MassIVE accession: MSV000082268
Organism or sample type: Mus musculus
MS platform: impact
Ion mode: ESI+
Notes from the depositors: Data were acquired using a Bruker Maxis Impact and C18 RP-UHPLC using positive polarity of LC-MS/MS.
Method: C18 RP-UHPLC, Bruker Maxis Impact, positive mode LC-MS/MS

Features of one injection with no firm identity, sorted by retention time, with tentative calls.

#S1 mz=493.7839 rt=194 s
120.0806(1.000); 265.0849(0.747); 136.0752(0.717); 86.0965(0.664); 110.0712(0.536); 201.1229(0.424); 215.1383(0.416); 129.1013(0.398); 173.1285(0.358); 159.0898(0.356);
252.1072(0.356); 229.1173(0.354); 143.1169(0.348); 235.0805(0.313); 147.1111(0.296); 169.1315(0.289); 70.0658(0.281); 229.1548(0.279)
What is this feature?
Fragments with one fitting formula: 143.1169 C7H15N2O+, 136.0752 C8H10NO+, 86.0965 C5H12N+. Formula: undetermined. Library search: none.

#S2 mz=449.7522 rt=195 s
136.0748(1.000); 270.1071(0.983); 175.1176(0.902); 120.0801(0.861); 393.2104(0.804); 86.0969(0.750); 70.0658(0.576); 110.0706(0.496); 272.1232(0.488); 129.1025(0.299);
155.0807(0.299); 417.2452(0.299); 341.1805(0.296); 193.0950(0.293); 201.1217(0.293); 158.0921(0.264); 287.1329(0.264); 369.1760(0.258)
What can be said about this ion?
Fragments with one fitting formula: 155.0807 C7H11N2O2+, 136.0748 C8H10NO+, 110.0706 C5H8N3+. Formula: undetermined. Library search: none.

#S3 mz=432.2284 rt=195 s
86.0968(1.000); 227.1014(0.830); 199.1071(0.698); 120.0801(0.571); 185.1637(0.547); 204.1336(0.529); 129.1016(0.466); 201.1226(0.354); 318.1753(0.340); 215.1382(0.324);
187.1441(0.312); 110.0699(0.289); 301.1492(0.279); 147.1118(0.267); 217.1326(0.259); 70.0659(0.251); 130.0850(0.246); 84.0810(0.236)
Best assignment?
Fragments with one fitting formula: 110.0699 C5H8N3+. Formula: undetermined. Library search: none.

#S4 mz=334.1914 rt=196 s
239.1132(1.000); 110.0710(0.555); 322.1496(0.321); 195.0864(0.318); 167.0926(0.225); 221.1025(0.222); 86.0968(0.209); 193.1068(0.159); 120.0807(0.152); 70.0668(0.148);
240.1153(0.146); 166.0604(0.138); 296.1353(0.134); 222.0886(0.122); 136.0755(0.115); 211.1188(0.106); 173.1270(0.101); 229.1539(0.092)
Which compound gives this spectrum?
Fragments with one fitting formula: 136.0755 C8H10NO+. Formula: undetermined. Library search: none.

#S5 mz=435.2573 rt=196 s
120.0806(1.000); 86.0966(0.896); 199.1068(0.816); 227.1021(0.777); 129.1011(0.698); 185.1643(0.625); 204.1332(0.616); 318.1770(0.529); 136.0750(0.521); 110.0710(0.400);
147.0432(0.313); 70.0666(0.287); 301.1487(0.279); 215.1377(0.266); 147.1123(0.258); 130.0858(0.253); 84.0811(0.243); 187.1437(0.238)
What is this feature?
Fragments with one fitting formula: 136.0750 C8H10NO+, 130.0858 C6H12NO2+, 86.0966 C5H12N+. Formula: undetermined. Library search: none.

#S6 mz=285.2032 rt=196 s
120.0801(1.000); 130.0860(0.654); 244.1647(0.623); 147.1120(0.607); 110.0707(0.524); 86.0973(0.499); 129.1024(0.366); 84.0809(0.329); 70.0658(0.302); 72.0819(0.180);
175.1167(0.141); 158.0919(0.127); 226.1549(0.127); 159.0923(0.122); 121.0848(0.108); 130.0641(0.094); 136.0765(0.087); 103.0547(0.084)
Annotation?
Fragments with one fitting formula: 110.0707 C5H8N3+, 84.0809 C5H10N+. Formula: undetermined. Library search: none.

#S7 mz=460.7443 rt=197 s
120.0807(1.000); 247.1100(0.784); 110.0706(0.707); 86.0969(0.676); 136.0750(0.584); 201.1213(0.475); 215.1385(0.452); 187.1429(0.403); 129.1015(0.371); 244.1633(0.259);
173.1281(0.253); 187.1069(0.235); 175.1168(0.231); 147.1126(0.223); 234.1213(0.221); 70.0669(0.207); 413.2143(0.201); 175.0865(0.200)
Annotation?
Fragments with one fitting formula: 136.0750 C8H10NO+, 110.0706 C5H8N3+. Formula: undetermined. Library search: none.

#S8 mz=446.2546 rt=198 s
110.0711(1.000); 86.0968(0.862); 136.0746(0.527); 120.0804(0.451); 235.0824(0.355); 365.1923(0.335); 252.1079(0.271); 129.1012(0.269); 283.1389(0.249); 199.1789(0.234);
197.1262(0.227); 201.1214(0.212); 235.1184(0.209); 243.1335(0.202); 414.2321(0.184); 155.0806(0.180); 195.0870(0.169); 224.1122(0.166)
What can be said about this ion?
Fragments with one fitting formula: 155.0806 C7H11N2O2+. Formula: undetermined. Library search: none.

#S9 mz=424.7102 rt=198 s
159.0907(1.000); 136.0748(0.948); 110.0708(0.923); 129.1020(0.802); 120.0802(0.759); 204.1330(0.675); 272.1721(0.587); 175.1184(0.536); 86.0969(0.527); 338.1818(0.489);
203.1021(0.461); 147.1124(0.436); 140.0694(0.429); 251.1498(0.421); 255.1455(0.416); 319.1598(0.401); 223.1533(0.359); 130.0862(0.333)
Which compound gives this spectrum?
Fragments with one fitting formula: 159.0907 C10H11N2+, 136.0748 C8H10NO+, 130.0862 C6H12NO2+, 110.0708 C5H8N3+. Formula: undetermined. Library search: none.

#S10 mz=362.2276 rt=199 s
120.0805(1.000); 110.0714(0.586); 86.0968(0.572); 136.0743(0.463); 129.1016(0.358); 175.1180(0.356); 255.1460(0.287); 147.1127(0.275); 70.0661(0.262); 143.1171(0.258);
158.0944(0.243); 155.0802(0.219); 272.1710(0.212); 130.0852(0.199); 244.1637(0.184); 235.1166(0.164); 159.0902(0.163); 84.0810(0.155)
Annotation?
Fragments with one fitting formula: 159.0902 C10H11N2+, 143.1171 C7H15N2O+, 84.0810 C5H10N+. Formula: undetermined. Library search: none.

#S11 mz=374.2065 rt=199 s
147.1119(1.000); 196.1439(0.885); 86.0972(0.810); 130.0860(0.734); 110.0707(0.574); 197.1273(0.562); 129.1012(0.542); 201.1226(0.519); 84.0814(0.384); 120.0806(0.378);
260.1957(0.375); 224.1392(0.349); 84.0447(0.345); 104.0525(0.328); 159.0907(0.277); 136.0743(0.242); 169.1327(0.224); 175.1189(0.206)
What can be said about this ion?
Fragments with one fitting formula: 169.1327 C9H17N2O+, 159.0907 C10H11N2+, 130.0860 C6H12NO2+, 110.0707 C5H8N3+. Formula: undetermined. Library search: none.

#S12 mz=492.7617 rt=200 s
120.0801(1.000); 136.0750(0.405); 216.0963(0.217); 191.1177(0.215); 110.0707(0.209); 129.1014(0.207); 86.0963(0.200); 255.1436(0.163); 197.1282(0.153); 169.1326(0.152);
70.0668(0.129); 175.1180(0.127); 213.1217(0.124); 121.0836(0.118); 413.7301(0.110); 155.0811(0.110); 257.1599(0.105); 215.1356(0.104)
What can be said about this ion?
Fragments with one fitting formula: 169.1326 C9H17N2O+, 155.0811 C7H11N2O2+, 136.0750 C8H10NO+, 110.0707 C5H8N3+, 86.0963 C5H12N+. Formula: undetermined. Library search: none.

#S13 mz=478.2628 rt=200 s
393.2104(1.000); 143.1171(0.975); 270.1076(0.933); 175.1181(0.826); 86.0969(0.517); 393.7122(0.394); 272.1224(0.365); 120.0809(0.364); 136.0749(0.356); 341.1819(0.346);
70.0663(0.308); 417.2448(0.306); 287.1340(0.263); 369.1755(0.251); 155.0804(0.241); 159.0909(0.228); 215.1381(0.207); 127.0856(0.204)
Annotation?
Ion formula probably C21H37N5NaO6+. Another ion of the same compound would help confirm this.
Peaks: 417.2448: C20H34N4NaO4+ (CH3NO2 lost); 393.2104: C19H29N4O5+ (C2H8NNaO lost); 341.1819: C18H26N2NaO3+ (C3H11N3O3 lost); 272.1224: C11H18N3O5+; 215.1381: C10H19N2O3+; 159.0909: C10H11N2+; 155.0804: C7H11N2O2+; 143.1171: C7H15N2O+; 136.0749: C8H10NO+; 127.0856: C6H11N2O+; 86.0969: C5H12N+

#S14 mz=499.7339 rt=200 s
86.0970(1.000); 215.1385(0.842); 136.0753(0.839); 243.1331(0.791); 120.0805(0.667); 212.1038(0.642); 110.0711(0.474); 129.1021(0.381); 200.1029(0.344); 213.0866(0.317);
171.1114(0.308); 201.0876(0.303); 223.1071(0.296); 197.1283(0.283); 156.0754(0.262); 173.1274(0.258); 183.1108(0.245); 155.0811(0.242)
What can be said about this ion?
Fragments with one fitting formula: 173.1274 C8H17N2O2+, 156.0754 C6H10N3O2+, 155.0811 C7H11N2O2+, 136.0753 C8H10NO+. Formula: undetermined. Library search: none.

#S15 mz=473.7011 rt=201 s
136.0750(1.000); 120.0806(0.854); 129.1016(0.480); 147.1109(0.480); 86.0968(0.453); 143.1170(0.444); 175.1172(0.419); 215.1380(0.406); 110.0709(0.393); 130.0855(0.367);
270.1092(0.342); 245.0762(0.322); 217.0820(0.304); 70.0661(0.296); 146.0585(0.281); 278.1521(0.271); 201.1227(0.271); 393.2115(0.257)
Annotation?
Fragments with one fitting formula: 143.1170 C7H15N2O+, 136.0750 C8H10NO+, 130.0855 C6H12NO2+. Formula: undetermined. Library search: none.
